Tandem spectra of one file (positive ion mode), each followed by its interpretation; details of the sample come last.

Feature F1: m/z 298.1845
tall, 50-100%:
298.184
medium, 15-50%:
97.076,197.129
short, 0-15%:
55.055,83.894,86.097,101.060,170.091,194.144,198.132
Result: Small ions: 101.060 C5H9O2+, 97.076 C5H9N2+, 86.097 C5H12N+, 55.055 C4H7+. Retention 2.1 min.

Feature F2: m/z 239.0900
tall, 50-100%:
193.087 [C11H13O3+ (loss of CH2O2)]
short, 0-15%:
81.072,89.060 [C4H9O2+],118.946,135.081 [C9H11O+],151.076 [C9H11O2+ (loss of C3H4O3)],160.030,233.023,239.090 [C12H15O5+ (precursor)]
Result: Tentative composition C12H15O5+. This scan alone may not settle the call. Confidence 0.59. Retention 2.1 min.

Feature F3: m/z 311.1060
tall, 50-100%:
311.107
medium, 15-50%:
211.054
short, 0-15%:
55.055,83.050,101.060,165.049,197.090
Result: Tentative formulas, best first: C14H19N2O4S+, score 0.71. Top candidate: [M+H]+ of C14H18N2O4S. If C14H19N2O4S+: assigned ions: 211.054 C9H11N2O2S+, 165.049 C8H9N2S+, 101.060 C5H9O2+, 83.050 C5H7O+, 55.055 C4H7+. Neutral losses: C6H10O4 to 165.049. Retention 2.2 min.

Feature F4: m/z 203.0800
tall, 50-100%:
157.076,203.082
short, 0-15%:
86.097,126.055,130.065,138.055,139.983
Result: Small ions: 157.076 C10H9N2+, 138.055 C7H8NO2+, 130.065 C9H8N+, 126.055 C6H8NO2+. Retention 2.0 min.

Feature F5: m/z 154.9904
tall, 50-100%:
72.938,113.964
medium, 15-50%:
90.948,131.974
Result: Reads as inorganic or metal-containing ion. Confidence 0.80. Retention 2.1 min.

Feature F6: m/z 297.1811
tall, 50-100%:
297.181 [C15H25N2O4+ (precursor)]
short, 0-15%:
55.055 [C4H7+],62.908,66.926,83.050 [C5H7O+],84.960,86.096 [C5H12N+],97.076 [C5H9N2+],101.060 [C5H9O2+],158.927,178.073,186.923,197.129 [C10H17N2O2+],204.933,214.919,232.929,250.939,264.249
Result: Tentative composition C15H25N2O4+. Confidence 0.63. Retention 2.1 min.

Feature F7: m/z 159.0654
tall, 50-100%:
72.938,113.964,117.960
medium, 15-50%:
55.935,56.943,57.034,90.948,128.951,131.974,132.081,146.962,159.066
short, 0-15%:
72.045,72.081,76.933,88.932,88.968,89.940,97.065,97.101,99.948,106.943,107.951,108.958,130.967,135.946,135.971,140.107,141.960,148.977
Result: Tentative composition C7H11O4+. This spectrum alone may not be enough to confirm it. Some main peaks are unassigned, so the spectrum may be mixed. Retention 2.0 min.

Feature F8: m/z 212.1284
tall, 50-100%:
212.129 [C11H18NO3+ (precursor)]
medium, 15-50%:
166.123 [C10H16NO+ (loss of CH2O2)]
short, 0-15%:
65.060,65.063,88.953,91.910,127.013,150.092 [C9H12NO+ (loss of C2H6O2)],193.890
Result: The ion is C11H18NO3+. This scan alone may not settle the call. Confidence 0.96. Retention 2.0 min.

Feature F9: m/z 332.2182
tall, 50-100%:
173.129 [C8H17N2O2+]
medium, 15-50%:
201.123 [C9H17N2O3+]
short, 0-15%:
72.081 [C4H10N+],74.061 [C3H8NO+],101.071 [C4H9N2O+],128.108 [C7H14NO+]
Result: C15H30N3O5+; most likely C15H29N3O5 as [M+H]+. No structure assigned. Confidence 1.00. Retention 2.1 min.
Candidates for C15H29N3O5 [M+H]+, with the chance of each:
- Thr-Val-Leu, CC(C)CC(NC(=O)C(NC(=O)C(N)C(C)O)C(C)C)C(=O)O: 0.21
- Thr-Val-Ile, CCC(C)C(NC(=O)C(NC(=O)C(N)C(C)O)C(C)C)C(=O)O: 0.09
- not listed: 0.70

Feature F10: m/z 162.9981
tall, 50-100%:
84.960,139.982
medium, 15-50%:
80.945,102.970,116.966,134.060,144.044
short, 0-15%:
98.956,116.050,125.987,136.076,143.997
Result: Reads as inorganic or metal-containing ion. Confidence 0.80. Retention 2.0 min.

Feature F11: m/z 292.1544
tall, 50-100%:
292.154 [C16H22NO4+ (precursor)]
medium, 15-50%:
246.149 [C15H20NO2+ (loss of CH2O2)],274.144 [C16H20NO3+ (loss of H2O)]
short, 0-15%:
223.057
Result: C16H22NO4+; most likely C16H21NO4 as [M+H]+. No structure assigned. Confidence 0.89. Retention 2.1 min.

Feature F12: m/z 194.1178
tall, 50-100%:
135.044 [C8H7O2+ (loss of C3H9N)],194.118 [C11H16NO2+ (precursor)]
medium, 15-50%:
58.066 [C3H8N+]
short, 0-15%:
71.952,107.049 [C7H7O+ (loss of C4H9NO)],111.969,112.979,129.979,130.989
Result: [M]+ of C11H16NO2; a weak lead is (4-carboxyphenyl)methyl-trimethylazanium, C[N+](C)(C)Cc1ccc(C(=O)O)cc1 or something close to it. Confidence 0.52. Retention 2.1 min.
Candidates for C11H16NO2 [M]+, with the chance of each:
- (4-carboxyphenyl)methyl-trimethylazanium, C[N+](C)(C)Cc1ccc(C(=O)O)cc1: 0.48
- (3-carboxyphenyl)methyl-trimethylazanium, C[N+](C)(C)Cc1cccc(C(=O)O)c1: 0.06
- not listed: 0.46

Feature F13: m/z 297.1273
tall, 50-100%:
120.081 [C8H10N+],232.929
medium, 15-50%:
250.939,297.128 [C14H21N2O3S+ (precursor)]
short, 0-15%:
65.093,84.960,102.971,129.936,150.059 [C5H12NO2S+],158.928,204.935,214.917
Result: [M+H]+ of C14H20N2O3S; a weak lead is H-Phe-Met-OH, CSCCC(NC(=O)C(N)Cc1ccccc1)C(=O)O or something close to it. Likely class: Carboxylic acids and derivatives. This scan alone may not settle the call. Confidence 0.60. Retention 2.2 min.

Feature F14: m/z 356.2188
tall, 50-100%:
356.219 [C17H30N3O5+ (precursor)]
medium, 15-50%:
110.072 [C5H8N3+],156.077 [C6H10N3O2+],310.213 [C16H28N3O3+ (loss of CH2O2)]
short, 0-15%:
54.996,69.070 [C5H9+],132.026,137.006
Result: C17H30N3O5+; most likely C17H29N3O5 as [M+H]+. No structure assigned. This scan alone may not settle the call. Confidence 0.76. Retention 2.0 min.

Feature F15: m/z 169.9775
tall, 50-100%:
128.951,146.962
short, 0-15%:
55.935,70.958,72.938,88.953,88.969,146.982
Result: Reads as inorganic or metal-containing ion. Confidence 0.80. Retention 2.1 min.

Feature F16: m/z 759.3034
tall, 50-100%:
138.055 [C7H8NO2+]
medium, 15-50%:
168.066 [C8H10NO3+],204.087 [C8H14NO5+]
short, 0-15%:
98.060 [C5H8NO+],126.055 [C6H8NO2+],186.077 [C8H12NO4+]
Result: C30H51N2O20+; most likely C30H50N2O20 as [M+H]+. No structure assigned. Confidence 0.70. Retention 2.0 min.

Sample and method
Organism or sample type: Rattus norvegicus
Instrument: Q Exactive
Preparation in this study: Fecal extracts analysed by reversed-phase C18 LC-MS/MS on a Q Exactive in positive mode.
Treatment: prebiotic diet
Material: feces
Setting: normal light-dark cycle
Title: ONR Primary - Rat - fecal
Keywords: ONR, Stool, metabolomics, sleep, GNPS
Repository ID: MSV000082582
